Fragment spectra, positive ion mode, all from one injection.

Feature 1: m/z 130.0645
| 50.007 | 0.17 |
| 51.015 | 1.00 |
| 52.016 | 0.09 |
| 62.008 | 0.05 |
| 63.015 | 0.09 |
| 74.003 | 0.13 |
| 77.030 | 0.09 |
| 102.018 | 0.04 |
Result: Tentative composition C9H8N+. Much of the strong signal is not assigned to this ion. RT 0.5 min.

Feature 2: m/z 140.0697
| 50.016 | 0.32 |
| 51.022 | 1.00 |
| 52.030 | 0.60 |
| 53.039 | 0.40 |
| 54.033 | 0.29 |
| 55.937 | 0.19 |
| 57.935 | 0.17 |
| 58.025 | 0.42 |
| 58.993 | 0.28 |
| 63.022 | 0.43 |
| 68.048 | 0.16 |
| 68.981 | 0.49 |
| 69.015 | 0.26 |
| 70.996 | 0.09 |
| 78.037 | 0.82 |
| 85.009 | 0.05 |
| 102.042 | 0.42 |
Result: Likely formula C7H9NO2 ([M+H]+, ion C7H10NO2+). Estimated probability 0.88. RT 0.6 min.
Peak formulas, by exact mass: 51.022: C4H3+ (C3H7NO2 lost); 53.039: C4H5+ (C3H5NO2 lost); 54.033: C3H4N+ (C4H6O2 lost); 63.022: C5H3+ (C2H7NO2 lost); 68.048: C4H6N+ (C3H4O2 lost)

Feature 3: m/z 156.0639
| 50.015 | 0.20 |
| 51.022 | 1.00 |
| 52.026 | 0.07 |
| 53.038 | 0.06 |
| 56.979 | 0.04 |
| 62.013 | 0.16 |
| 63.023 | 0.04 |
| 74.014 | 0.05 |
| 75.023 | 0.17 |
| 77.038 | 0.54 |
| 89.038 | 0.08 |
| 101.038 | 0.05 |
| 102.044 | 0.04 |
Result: Tentative composition C7H10NO3+. Estimated probability 0.78. RT 0.7 min.
Peak formulas, by exact mass: 51.022: C4H3+ (C3H7NO3 lost); 53.038: C4H5+ (C3H5NO3 lost); 63.023: C5H3+ (C2H7NO3 lost); 77.038: C6H5+ (CH5NO3 lost)

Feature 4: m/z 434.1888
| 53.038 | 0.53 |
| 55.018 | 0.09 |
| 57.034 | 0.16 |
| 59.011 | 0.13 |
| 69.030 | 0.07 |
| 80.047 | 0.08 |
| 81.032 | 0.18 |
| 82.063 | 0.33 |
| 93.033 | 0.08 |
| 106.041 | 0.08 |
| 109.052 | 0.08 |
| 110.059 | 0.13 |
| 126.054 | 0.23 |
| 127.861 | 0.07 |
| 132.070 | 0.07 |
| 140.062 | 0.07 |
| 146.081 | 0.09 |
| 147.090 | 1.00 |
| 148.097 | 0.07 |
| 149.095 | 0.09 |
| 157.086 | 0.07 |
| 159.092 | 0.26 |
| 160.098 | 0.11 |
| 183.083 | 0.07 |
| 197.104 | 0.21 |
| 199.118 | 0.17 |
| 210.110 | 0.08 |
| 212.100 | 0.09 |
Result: By mass alone: 59.011 C2H3O2+, 57.034 C3H5O+, 55.018 C3H3O+. RT 0.8 min.

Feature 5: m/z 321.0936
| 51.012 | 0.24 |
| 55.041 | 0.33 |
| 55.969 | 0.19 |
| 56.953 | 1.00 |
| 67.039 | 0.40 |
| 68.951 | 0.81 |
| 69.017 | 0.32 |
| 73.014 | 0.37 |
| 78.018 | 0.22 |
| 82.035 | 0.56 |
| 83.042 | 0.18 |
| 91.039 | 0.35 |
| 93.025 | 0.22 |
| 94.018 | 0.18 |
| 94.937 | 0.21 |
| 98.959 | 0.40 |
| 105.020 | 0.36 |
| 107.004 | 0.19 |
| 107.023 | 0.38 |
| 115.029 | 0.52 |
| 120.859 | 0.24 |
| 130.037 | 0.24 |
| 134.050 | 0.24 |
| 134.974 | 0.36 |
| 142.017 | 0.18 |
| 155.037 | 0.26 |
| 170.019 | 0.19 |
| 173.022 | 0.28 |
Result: By mass alone: 91.039 C3H7O3+. RT 0.8 min.

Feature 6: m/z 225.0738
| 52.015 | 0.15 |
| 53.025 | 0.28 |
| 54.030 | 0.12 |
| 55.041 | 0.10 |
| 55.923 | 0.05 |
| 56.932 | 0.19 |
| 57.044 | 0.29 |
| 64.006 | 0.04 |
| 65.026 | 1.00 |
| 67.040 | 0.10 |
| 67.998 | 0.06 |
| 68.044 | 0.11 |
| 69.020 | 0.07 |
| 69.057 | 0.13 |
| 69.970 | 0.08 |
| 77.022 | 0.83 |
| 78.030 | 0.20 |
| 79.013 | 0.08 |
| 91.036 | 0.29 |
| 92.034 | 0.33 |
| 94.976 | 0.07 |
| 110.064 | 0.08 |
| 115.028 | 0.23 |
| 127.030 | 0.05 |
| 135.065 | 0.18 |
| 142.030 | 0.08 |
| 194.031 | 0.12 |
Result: Mass differences fit CH5N to 194.031. By mass alone: 77.022 C2H5O3+, 57.044 C2H5N2+. RT 0.8 min.

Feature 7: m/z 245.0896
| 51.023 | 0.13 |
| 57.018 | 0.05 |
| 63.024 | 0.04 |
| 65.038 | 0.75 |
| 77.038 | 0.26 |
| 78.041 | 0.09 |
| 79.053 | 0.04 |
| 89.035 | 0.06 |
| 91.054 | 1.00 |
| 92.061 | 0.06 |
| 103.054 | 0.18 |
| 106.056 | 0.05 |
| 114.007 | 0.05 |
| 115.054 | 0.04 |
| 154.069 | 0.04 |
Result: Candidate ion formulas, none certain: C13H13N2O3+, score 0.28. RT 0.8 min.

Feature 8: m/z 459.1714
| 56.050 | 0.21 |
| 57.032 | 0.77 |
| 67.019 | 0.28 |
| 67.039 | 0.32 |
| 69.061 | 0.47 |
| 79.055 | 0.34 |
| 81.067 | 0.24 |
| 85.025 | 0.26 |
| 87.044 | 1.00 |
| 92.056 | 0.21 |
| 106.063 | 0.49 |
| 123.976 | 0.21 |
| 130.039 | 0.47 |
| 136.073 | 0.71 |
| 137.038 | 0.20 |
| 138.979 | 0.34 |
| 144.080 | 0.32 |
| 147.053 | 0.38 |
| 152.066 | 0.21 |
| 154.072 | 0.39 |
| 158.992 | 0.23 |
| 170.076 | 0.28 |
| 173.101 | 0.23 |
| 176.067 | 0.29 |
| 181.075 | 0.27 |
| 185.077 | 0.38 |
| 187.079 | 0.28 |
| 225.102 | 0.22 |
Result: By mass alone: 87.044 C4H7O2+, 79.055 C6H7+, 67.019 C4H3O+, 57.032 C3H5O+, 56.050 C3H6N+. RT 0.8 min.

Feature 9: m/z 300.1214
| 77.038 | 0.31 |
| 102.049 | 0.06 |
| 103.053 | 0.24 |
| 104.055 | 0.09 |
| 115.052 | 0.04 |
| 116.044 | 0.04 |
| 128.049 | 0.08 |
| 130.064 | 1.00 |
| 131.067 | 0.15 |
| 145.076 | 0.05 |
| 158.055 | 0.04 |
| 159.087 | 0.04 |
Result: Tentative composition C17H18NO4+. Estimated probability 0.53. RT 0.9 min.
Peak formulas, by exact mass: 77.038: C6H5+; 103.053: C8H7+ (C9H11NO4 lost); 128.049: C9H6N+ (C8H12O4 lost); 130.064: C9H8N+ (C8H10O4 lost)

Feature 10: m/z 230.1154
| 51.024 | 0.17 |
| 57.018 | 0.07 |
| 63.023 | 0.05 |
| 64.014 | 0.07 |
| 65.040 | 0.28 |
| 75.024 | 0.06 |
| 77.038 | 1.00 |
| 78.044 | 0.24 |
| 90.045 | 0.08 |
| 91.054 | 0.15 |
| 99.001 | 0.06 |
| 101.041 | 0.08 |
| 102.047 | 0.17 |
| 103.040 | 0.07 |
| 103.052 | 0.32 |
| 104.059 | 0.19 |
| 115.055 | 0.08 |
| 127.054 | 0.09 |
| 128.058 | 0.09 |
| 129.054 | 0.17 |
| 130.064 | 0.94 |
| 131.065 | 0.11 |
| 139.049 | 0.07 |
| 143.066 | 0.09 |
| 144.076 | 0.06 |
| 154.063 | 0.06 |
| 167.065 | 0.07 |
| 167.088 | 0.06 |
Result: Tentative composition C14H16NO2+. Estimated probability 0.79. RT 0.9 min.
Peak formulas, by exact mass: 51.024: C4H3+ (C10H13NO2 lost); 63.023: C5H3+ (C9H13NO2 lost); 77.038: C6H5+ (C8H11NO2 lost); 91.054: C7H7+ (C7H9NO2 lost); 115.055: C9H7+ (C5H9NO2 lost); 127.054: C10H7+ (C4H9NO2 lost); 130.064: C9H8N+ (C5H8O2 lost); 154.063: C11H8N+ (C3H8O2 lost)

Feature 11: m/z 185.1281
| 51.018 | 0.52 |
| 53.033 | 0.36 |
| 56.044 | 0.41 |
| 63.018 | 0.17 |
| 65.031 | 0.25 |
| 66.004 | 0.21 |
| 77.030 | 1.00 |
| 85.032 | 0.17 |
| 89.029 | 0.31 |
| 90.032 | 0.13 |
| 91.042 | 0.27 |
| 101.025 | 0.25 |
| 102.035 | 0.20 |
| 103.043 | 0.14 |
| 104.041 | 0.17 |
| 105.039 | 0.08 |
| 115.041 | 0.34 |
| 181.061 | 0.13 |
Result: Tentative composition C9H17N2O2+. A better scan would help confirm this. Much of the strong signal is not assigned to this ion. RT 1.0 min.

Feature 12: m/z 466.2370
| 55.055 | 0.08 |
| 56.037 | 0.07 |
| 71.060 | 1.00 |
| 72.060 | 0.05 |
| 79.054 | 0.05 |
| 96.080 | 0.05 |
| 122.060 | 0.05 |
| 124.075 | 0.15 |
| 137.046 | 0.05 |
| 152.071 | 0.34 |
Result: By mass alone: 71.060 C3H7N2+, 55.055 C4H7+. RT 1.2 min.

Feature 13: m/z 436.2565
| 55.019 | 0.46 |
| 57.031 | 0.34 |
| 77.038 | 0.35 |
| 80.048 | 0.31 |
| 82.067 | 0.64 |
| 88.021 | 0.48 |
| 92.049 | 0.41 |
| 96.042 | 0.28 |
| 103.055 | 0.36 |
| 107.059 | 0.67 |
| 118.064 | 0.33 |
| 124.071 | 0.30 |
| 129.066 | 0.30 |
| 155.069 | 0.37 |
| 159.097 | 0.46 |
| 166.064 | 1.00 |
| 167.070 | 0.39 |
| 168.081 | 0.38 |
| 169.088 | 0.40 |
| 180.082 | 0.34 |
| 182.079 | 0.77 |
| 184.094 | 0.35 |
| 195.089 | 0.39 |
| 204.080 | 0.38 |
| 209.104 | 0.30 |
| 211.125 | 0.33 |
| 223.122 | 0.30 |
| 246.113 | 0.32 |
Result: By mass alone: 103.055 C8H7+, 55.019 C3H3O+. Candidate ion formulas, none certain: C26H34N3O3+, score 0.31. RT 1.4 min.

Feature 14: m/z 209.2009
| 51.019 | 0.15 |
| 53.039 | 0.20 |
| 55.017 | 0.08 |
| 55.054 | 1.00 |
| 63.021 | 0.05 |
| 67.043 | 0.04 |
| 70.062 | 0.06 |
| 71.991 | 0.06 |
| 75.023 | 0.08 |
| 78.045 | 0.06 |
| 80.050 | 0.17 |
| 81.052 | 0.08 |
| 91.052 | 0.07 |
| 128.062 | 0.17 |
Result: The ion is C13H25N2+. A better scan would help confirm this. Estimated probability 0.97. RT 1.5 min.
Peak formulas, by exact mass: 53.039: C4H5+ (C9H20N2 lost); 55.054: C4H7+ (C9H18N2 lost); 63.021: C5H3+ (C8H22N2 lost); 80.050: C5H6N+ (C8H19N lost)
Ranked candidates for C13H24N2 [M+H]+: N,N'-dicyclohexylmethanimidamide, C(=NC1CCCCC1)NC1CCCCC1, p=0.11; none of these, p=0.89

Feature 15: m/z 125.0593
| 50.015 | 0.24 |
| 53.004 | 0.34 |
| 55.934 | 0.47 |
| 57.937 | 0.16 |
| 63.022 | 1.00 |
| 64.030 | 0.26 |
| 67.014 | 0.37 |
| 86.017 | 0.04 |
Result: Likely formula C7H8O2 ([M+H]+, ion C7H9O2+). Estimated probability 0.74. RT 1.5 min.
Peak formulas, by exact mass: 53.004: C3HO+ (C4H8O lost); 63.022: C5H3+ (C2H6O2 lost)

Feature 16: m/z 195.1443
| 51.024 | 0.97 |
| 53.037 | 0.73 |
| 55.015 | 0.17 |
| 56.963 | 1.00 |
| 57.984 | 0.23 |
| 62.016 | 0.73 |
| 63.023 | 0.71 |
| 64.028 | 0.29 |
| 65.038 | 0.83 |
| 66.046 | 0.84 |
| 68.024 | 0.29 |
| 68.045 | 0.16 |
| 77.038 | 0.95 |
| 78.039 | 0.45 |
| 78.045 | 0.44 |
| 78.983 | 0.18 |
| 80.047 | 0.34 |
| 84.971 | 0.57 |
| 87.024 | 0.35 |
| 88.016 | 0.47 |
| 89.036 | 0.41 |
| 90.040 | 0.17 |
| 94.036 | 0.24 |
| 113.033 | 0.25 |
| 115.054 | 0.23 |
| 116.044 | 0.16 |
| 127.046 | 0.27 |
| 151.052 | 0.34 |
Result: Unknown. RT 1.6 min.

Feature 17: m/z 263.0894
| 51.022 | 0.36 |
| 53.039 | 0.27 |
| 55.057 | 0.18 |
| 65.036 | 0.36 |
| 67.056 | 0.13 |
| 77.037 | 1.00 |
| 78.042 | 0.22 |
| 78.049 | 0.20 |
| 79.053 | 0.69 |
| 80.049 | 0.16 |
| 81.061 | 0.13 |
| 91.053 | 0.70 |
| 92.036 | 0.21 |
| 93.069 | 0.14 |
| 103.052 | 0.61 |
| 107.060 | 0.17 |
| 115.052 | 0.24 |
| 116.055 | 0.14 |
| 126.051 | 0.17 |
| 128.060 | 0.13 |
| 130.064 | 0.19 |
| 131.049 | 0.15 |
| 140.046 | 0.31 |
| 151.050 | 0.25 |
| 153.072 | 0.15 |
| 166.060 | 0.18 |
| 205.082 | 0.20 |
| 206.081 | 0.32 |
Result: Mass differences fit C5H8O4 to 131.049. By mass alone: 53.039 C4H5+. RT 1.6 min.

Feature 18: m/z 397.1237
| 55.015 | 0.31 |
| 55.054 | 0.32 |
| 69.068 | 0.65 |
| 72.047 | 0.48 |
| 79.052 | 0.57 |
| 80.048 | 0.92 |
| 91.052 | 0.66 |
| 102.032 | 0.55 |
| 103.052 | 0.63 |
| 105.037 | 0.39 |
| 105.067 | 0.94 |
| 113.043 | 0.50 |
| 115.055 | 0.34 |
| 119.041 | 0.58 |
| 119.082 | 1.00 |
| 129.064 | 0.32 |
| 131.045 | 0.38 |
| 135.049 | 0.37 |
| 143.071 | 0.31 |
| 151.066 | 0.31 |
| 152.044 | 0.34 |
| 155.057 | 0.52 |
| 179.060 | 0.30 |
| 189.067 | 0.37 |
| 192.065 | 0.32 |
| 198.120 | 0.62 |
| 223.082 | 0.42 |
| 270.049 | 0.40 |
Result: By mass alone: 55.054 C4H7+. RT 1.6 min.

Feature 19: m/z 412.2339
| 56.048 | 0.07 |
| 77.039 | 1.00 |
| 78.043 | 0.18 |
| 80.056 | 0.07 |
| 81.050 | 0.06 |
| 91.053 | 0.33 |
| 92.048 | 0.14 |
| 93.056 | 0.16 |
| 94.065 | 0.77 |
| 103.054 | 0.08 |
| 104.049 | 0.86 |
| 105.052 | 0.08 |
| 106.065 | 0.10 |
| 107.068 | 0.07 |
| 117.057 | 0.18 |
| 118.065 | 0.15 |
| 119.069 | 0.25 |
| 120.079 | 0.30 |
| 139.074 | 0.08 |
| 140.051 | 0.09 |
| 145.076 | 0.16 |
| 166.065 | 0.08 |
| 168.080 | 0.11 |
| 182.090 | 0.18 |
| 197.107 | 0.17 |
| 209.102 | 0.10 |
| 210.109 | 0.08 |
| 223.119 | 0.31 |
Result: By mass alone: 119.069 C5H11O3+, 118.065 C8H8N+, 106.065 C7H8N+, 77.039 C6H5+, 56.048 C3H6N+. RT 1.7 min.

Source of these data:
Organism or sample type: Antarctic bacteria
Instrument: Agilent QTOF
Preparation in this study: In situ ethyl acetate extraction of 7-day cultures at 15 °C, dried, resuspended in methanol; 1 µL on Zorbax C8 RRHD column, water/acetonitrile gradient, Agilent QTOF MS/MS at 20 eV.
Medium: IMA
Study: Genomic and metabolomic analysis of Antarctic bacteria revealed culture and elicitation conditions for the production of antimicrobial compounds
Tags: Metabolome, Antarctic, Bacteria
